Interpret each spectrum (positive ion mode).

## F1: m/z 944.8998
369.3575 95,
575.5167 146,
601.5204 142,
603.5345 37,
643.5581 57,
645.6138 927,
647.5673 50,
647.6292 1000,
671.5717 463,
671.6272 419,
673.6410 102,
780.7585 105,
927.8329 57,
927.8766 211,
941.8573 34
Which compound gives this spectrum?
Best ion formula, uncertain: C61H118NO5+. This ion alone may not settle the call. (p = 0.90). Retention time: 690 s.
Annotated peaks: 645.6138 C43H81O3+; 647.6292 C43H83O3+; 673.6410 C44H83NO3+•; 927.8766 C61H115O5+ (NH3 lost)

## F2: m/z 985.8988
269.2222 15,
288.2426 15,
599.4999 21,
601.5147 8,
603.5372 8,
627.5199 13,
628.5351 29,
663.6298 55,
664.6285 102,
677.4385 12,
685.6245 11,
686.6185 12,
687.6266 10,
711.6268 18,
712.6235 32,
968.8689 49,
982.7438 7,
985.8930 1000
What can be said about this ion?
Composition C63H118NO6+; not identified further. What was isolated is the M+1 isotope of that ion. (p = 0.93). Retention time: 675 s.

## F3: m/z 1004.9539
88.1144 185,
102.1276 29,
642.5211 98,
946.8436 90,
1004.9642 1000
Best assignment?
Best ion formula, uncertain: C64H126NO6+. Retention time: 664 s.

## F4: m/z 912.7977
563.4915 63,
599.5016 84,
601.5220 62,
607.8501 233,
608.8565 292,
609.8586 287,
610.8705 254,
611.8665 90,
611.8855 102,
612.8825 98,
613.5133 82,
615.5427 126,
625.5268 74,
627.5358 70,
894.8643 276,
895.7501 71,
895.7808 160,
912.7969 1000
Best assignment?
Best ion formula, uncertain: C58H106NO6+. Retention time: 623 s.

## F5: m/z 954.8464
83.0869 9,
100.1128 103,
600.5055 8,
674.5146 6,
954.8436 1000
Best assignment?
Best ion formula, uncertain: C61H112NO6+. (p = 0.64). Retention time: 613 s.

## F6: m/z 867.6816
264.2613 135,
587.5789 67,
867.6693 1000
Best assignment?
Composition C53H96KO6+; not identified further. This ion alone may not settle the call. Retention time: 612 s.

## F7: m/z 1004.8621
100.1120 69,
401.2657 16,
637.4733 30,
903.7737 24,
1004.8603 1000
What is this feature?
Best ion formula, uncertain: C65H114NO6+. (p = 0.74). Retention time: 614 s.
Annotated peaks: 401.2657 C25H37O4+; 637.4733 C40H63NO5+•; 903.7737 C60H103O5+ (C5H11NO lost); 1004.8603 C65H114NO6+ precursor

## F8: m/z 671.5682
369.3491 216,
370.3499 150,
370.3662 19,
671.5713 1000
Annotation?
Best ion formula, uncertain: C42H75N2O4+. (p = 0.51). Retention time: 682 s.
Annotated peaks: 370.3662 C23H48NO2+; 671.5713 C42H75N2O4+ precursor

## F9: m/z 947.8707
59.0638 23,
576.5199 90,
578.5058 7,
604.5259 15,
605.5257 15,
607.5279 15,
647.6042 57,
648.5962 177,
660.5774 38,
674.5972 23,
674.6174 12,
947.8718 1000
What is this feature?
Best ion formula, uncertain: C59H115N2O6+. (p = 0.67). Retention time: 664 s.
Annotated peaks: 576.5199 C33H70NO6+; 604.5259 C38H70NO4+; 605.5257 C37H69N2O4+; 607.5279 C38H71O5+; 647.6042 C41H79N2O3+; 648.5962 C41H78NO4+; 660.5774 C41H76N2O4+•; 674.5972 C42H78N2O4+•; 947.8718 C59H115N2O6+ precursor

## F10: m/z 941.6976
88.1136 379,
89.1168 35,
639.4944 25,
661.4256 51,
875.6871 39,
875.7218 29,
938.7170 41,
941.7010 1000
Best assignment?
Composition C59H98KO6+; not identified further. This ion alone may not settle the call. Retention time: 602 s.

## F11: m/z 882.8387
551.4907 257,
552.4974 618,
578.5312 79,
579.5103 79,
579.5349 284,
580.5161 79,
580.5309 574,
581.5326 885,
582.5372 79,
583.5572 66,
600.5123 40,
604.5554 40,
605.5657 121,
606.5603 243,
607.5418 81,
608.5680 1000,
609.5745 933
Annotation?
Best ion formula, uncertain: C55H110NO6+. What was isolated is the M+2 isotope of that ion. Retention time: 651 s.

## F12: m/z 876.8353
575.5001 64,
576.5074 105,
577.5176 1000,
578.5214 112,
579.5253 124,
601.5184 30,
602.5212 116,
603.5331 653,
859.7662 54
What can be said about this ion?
Best ion formula, uncertain: C56H110NO5+. This ion alone may not settle the call. (p = 0.58). Retention time: 627 s.
Annotated peaks: 576.5074 C37H68O4+•; 577.5176 C37H69O4+

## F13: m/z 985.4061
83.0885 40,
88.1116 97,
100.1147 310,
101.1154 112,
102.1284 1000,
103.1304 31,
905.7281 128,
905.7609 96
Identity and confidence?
By mass alone: 102.1284 C6H16N+, 88.1116 C5H14N+. Retention time: 629 s.

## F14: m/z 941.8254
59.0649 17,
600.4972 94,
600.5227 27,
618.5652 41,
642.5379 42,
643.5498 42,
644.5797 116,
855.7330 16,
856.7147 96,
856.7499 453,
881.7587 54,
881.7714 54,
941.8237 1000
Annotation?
Best ion formula, uncertain: C59H109N2O6+. This ion alone may not settle the call. (p = 0.74). Retention time: 631 s.
Annotated peaks: 600.4972 C38H66NO4+; 618.5652 C36H76NO6+; 644.5797 C38H78NO6+; 856.7499 C58H98NO3+ (CH11NO3 lost); 881.7587 C57H101O6+ (C2H8N2 lost); 881.7714 C56H101N2O5+ (C3H8O lost); 941.8237 C59H109N2O6+ precursor

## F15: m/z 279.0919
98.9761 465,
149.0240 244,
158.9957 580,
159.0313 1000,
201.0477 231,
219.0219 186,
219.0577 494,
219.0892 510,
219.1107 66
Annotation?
Reads as metal adduct ion. (p = 0.62). Retention time: 686 s.

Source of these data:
Study design: Rats selectively bred for low (LCR) or high (HCR) running capacity were sampled at rest or after 10 minutes of exercise. Mitochondria isolated from gastrocnemius muscle were profiled by lipidomics-style LC-MS. The design compares exercise versus rest and the two lines.
Sample: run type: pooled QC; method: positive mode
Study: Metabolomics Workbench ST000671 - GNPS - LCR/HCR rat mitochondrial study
